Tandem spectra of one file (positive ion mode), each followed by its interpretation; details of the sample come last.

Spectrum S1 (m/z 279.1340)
++++ >50%: 136.0754 [C8H10NO+]
+++ 20-50%: 119.0493 [C8H7O+] 123.0441 [C7H7O2+] 149.0212
++ 5-20%: 91.0537 [C7H7+] 100.1111 [C6H14N+] 116.0709 [C5H10NO2+] 120.0809 [C8H10N+] 129.1035 130.0650 [C9H8N+] 137.0795 151.1204 175.0842 185.1064 [C12H13N2+ loss of C2H6O4] 200.0712 [C12H10NO2+ loss of C2H9NO2] 216.0985 231.1122 [C13H15N2O2+ loss of CH4O2] 236.1254
Result: Likely formula C14H18N2O4 ([M+H]+, ion C14H19N2O4+). A better scan would help confirm this. Estimated probability 0.75. Retention 0.8 min.

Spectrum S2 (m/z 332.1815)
++++ >50%: 102.0553 [C4H8NO2+] 130.0867 [C6H12NO2+] 142.0850 [C7H12NO2+] 155.0819 [C7H11N2O2+] 173.0914 [C7H13N2O3+] 187.1065 [C8H15N2O3+]
+++ 20-50%: 110.0683 120.0818 132.0792 140.0707 [C7H10NO2+] 147.1166 [C11H15+] 152.0715 159.0923 175.1115 [C12H15O+] 185.1610 187.0415 217.1214 [C12H15N3O+•] 226.1596
Result: Likely formula C14H25N3O6 ([M+H]+, ion C14H26N3O6+). A better scan would help confirm this. Estimated probability 0.91. Retention 1.0 min.
Candidates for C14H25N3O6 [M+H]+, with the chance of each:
Glu-Ala-Ile, CCC(C)C(NC(=O)C(C)NC(=O)C(N)CCC(=O)O)C(=O)O: 7%
Glu-Ala-Leu, CC(C)CC(NC(=O)C(C)NC(=O)C(N)CCC(=O)O)C(=O)O: 3%
not listed: 90%

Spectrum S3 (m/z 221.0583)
++++ >50%: 121.0281 165.0545
+++ 20-50%: 108.0688 [C6H8N2+•] 120.0793 185.0818 [C10H9N4+ loss of HCl] 186.0885 [C10H10N4+•]
++ 5-20%: 103.0515 107.0598 [C6H7N2+] 110.0711 130.0675 134.0613 146.0603 159.0911 169.0639 187.0914 188.0692 203.0804 221.0591 [C10H10ClN4+ precursor]
Result: Likely formula C10H9ClN4 ([M+H]+, ion C10H10ClN4+). A better scan would help confirm this. Estimated probability 0.76. Retention 0.7 min.

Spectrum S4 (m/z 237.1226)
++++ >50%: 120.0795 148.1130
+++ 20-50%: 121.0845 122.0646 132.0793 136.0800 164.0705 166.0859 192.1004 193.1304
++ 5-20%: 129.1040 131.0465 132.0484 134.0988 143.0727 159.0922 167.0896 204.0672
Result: Ion formula probably C12H17N2O3+. Retention 0.9 min.

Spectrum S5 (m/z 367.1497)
++++ >50%: 120.0802 [C8H10N+] 144.0794 [C10H10N+] 146.0608 188.0705 [C11H10NO2+]
+++ 20-50%: 118.0633 130.0628 156.0796 [C11H10N+] 166.0826 168.0824 170.0584 186.0883 198.0890 [C10H14O4+•] 221.1280 [C12H17N2O2+] 229.0965 [C13H13N2O2+] 303.1343 [C16H19N2O4+ loss of CH2O2 + H2O] 332.1145
++ 5-20%: 183.0942 240.1004 [C15H14NO2+]
Result: [M+H]+ of C17H22N2O7; a weak lead is 1-beta-D-Glucopyranosyl-L-tryptophan, NC(Cc1cn(C2OC(CO)C(O)C(O)C2O)c2ccccc12)C(=O)O or something close to it. Estimated probability 0.56. Retention 0.9 min.
Candidates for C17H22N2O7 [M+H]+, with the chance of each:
1-beta-D-Glucopyranosyl-L-tryptophan, NC(Cc1cn(C2OC(CO)C(O)C(O)C2O)c2ccccc12)C(=O)O: 47%
not listed: 53%

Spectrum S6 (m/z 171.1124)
++++ >50%: 126.0913 [C7H12NO+ loss of CH3NO]
++ 5-20%: 98.0958 [C6H12N+ loss of C2H3NO2] 123.0441 127.0938
+ <5%: 52.8968 95.0556 98.0602 [C5H8NO+ loss of C3H7NO] 100.1014 105.0352 108.0687 108.0842 125.0951 125.8343 126.0627 134.0700 153.0458 156.0035 167.0698
Result: Ion formula probably C8H15N2O2+. Another ion of the same compound would help confirm this. Estimated probability 0.63. Retention 0.9 min.

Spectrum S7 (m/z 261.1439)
++++ >50%: 132.1009 [C6H14NO2+] 197.1275 [C10H17N2O2+ loss of CH2O2 + H2O]
+++ 20-50%: 102.0542 [C4H8NO2+] 196.1428 242.1503
++ 5-20%: 110.0629 120.0816 129.0641 130.0646 [C9H8N+] 134.0671 152.1057 [C9H14NO+] 160.0862 169.1320 175.1164 176.1010 198.1311 216.1194 243.1332 [C11H19N2O4+ loss of H2O]
Result: Ion formula probably C11H21N2O5+. Likely class: Carboxylic acids and derivatives. Estimated probability 0.86. Retention 0.7 min.

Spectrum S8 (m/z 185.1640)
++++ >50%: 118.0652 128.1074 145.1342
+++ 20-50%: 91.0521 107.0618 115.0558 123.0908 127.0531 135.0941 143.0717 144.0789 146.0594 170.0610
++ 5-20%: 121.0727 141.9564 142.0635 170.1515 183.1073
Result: Low-mass fragments fit 128.1074 C7H14NO+. Retention 0.9 min.

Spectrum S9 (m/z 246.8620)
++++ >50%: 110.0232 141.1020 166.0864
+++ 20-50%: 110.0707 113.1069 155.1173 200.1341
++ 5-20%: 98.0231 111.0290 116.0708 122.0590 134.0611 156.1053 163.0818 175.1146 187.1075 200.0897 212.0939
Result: Unassigned. Retention 0.5 min.

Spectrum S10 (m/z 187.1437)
++++ >50%: 128.1070 [C7H14NO+ loss of C2H5NO] 145.1339 [C7H17N2O+ loss of C2H2O]
+++ 20-50%: 129.1093 132.1026
++ 5-20%: 59.9266 103.1237 [C5H15N2+ loss of C4H4O2] 110.0687 114.0872 118.0797 120.0774 132.0772 142.0709 143.1215 144.0583 146.0664 146.1376 149.1073 162.0921
Result: [M+H]+ of C9H18N2O2; a weak lead is N-(5-acetamidopentyl)acetamide, CC(=O)NCCCCCNC(C)=O or something close to it. Estimated probability 0.56. Retention 0.7 min.
Candidates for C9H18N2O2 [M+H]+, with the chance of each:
N-(5-acetamidopentyl)acetamide, CC(=O)NCCCCCNC(C)=O: 21%
not listed: 79%

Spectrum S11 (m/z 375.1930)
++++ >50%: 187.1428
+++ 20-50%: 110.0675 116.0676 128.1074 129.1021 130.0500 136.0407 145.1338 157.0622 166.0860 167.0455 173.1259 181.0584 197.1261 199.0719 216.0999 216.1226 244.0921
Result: Low-mass fragments fit 145.1338 C7H17N2O+, 130.0500 C5H8NO3+, 129.1021 C6H13N2O+, 128.1074 C7H14NO+. Retention 0.8 min.

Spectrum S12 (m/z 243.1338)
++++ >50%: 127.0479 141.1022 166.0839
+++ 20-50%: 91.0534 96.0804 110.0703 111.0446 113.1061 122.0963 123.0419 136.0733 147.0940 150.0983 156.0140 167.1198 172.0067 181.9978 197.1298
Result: Ion formula probably C11H19N2O4+. Much of the strong signal is not assigned to this ion. Retention 0.6 min.

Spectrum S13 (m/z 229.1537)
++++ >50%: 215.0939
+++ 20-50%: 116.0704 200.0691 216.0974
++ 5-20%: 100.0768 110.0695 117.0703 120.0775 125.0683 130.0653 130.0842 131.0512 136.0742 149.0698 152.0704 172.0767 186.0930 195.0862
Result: Ion formula probably C11H21N2O3+. A better scan would help confirm this. Much of the strong signal is not assigned to this ion. Retention 0.7 min.

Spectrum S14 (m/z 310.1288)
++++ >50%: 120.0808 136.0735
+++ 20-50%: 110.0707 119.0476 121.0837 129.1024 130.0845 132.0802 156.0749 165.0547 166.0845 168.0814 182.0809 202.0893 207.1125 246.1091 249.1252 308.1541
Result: Ion formula probably C15H20NO6+. Retention 0.6 min.

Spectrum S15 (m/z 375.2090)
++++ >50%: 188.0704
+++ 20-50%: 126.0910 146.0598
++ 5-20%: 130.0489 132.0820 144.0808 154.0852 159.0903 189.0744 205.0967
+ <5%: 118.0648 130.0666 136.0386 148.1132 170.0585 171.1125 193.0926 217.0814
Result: Low-mass fragments fit 144.0808 C10H10N+, 130.0489 C5H8NO3+. Retention 1.0 min.

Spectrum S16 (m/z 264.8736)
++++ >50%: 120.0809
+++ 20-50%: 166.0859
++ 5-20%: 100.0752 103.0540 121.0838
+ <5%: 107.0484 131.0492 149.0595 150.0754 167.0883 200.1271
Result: No confident match or formula. Retention 0.5 min.

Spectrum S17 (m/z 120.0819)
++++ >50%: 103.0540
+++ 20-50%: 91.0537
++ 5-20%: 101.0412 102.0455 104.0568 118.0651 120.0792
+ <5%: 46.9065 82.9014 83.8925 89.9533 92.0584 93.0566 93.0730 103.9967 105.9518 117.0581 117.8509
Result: Low-mass fragments fit 118.0651 C8H8N+, 103.0540 C8H7+, 91.0537 C7H7+. Often a marker: 91.0537 (benzyl or tropylium); isomers are possible. Retention 0.5 min.

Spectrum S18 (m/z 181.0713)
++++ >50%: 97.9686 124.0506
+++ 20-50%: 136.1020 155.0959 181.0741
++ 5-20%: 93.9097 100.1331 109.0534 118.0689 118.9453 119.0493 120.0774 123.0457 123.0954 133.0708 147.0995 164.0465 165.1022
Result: The ion is C7H9N4O2+. A better scan would help confirm this. Much of the strong signal is not assigned to this ion. Retention 1.1 min.

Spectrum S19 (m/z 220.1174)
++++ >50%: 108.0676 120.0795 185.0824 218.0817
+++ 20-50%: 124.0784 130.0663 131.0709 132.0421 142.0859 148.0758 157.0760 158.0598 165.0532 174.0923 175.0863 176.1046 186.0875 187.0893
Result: Ion formula probably C9H18NO5+. Retention 0.7 min.

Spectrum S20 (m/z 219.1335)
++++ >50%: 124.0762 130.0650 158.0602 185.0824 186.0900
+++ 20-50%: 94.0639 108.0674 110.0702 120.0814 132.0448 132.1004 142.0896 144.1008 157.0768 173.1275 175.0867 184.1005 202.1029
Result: Ion formula probably C9H19N2O4+. Much of the strong signal is not assigned to this ion. Retention 0.6 min.

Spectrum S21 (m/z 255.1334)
++++ >50%: 148.1114 [C10H14N+]
+++ 20-50%: 120.0803 [C8H10N+] 132.0793 134.0953 [C9H12N+] 149.1125 164.1060 [C10H14NO+ loss of C2H5NO3] 175.1224 [C11H15N2+ loss of CH4O4]
++ 5-20%: 106.0665 122.0593 [C7H8NO+] 131.0819 [C5H11N2O2+] 133.0881 [C9H11N+•] 146.0934 147.0943 158.0952 [C11H12N+ loss of CH7NO4] 160.0993 [C10H12N2+•] 176.1064 [C11H14NO+ loss of CH5NO3] 191.1165 [C11H15N2O+ loss of CH2O2 + H2O] 192.1003
Result: Ion formula probably C12H19N2O4+. Estimated probability 0.56. Retention 0.8 min.
Candidates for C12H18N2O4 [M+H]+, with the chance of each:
pyrraline, NC(CCCCn1c(C=O)ccc1CO)C(=O)O: 13%
not listed: 87%

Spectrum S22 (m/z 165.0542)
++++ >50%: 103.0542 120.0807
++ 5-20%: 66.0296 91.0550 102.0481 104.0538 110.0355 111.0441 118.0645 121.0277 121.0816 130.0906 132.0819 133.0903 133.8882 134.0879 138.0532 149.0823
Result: Low-mass fragments fit 111.0441 C6H7O2+, 103.0542 C8H7+. Retention 0.7 min.

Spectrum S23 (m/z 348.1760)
++++ >50%: 126.0549 [C6H8NO2+] 189.0873 [C7H13N2O4+] 201.1230 [C9H17N2O3+]
+++ 20-50%: 110.0706 [C5H8N3+] 120.0786 132.1021 [C6H14NO2+] 136.0775 138.0904 [C8H12NO+] 144.0635 154.0481 156.0735 167.0807 [C8H11N2O2+] 171.0773 173.1252 183.1107 243.1309 247.1286 [C10H19N2O5+] 265.1902
Result: Ion formula probably C14H26N3O7+. Estimated probability 0.54. Retention 1.0 min.
Candidates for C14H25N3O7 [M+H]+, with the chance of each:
Ser-Glu-Leu, CC(C)CC(NC(=O)C(CCC(=O)O)NC(=O)C(N)CO)C(=O)O: 6%
CCC(C)C(NC(=O)C(N)CNC(CCC(=O)O)C(=O)O)C(=O)O (in silico): 5%
Ser-Glu-Ile, CCC(C)C(NC(=O)C(CCC(=O)O)NC(=O)C(N)CO)C(=O)O: 4%
Ile-Glu-Ser, CCC(C)C(N)C(=O)NC(CCC(=O)O)C(=O)NC(CO)C(=O)O: 4%
not listed: 81%

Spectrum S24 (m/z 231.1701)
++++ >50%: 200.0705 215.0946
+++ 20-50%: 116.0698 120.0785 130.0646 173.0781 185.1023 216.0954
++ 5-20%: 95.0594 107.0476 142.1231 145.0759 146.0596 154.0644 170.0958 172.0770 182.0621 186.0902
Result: Ion formula probably C11H23N2O3+. A better scan would help confirm this. Much of the strong signal is not assigned to this ion. Retention 0.7 min.

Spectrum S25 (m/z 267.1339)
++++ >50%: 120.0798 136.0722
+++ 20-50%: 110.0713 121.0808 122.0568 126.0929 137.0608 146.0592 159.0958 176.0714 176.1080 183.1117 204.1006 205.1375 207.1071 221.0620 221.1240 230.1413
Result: Ion formula probably C13H19N2O4+. Retention 1.0 min.

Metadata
Listed for the study as a whole: Homo sapiens, Rattus norvegicus
Instrument: maXis
Preparation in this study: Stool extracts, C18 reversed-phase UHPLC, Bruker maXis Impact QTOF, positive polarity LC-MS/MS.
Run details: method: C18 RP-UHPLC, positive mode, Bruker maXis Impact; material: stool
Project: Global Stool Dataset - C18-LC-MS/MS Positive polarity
